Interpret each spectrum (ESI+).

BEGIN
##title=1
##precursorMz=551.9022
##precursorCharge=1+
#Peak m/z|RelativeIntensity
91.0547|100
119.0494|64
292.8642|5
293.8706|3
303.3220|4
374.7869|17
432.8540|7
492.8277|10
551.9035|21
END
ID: Tentative formulas, best first: C12H13Cl2KNO15S+ 0.60. If right, neutral C12H13Cl2NO15S, [M+K]+. Under C12H13Cl2KNO15S+: peaks explained: 119.0494 C8H7O+, 91.0547 C7H7+. RT 8.0 min.

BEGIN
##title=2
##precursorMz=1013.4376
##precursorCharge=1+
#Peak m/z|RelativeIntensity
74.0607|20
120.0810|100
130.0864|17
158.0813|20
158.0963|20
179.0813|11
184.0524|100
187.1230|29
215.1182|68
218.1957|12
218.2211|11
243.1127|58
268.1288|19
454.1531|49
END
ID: Small ions: 158.0813 C7H12NO3+, 130.0864 C6H12NO2+, 120.0810 C8H10N+. Possible markers: 120.0810 (phenylalanine immonium). RT 8.0 min.

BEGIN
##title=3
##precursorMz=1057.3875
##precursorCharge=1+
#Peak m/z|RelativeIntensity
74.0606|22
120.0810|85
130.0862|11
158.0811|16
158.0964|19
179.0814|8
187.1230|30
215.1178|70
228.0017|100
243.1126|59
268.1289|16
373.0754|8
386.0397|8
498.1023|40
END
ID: Small ions: 158.0964 C11H12N+, 158.0811 C7H12NO3+, 130.0862 C6H12NO2+, 120.0810 C8H10N+, 74.0606 C3H8NO+. Possible markers: 120.0810 (phenylalanine immonium). RT 8.0 min.

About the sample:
Source: Rivularia sp.
Acquired on: Q Exactive HF
Sample: material: cyanobacterial biofilm crude extract
Project: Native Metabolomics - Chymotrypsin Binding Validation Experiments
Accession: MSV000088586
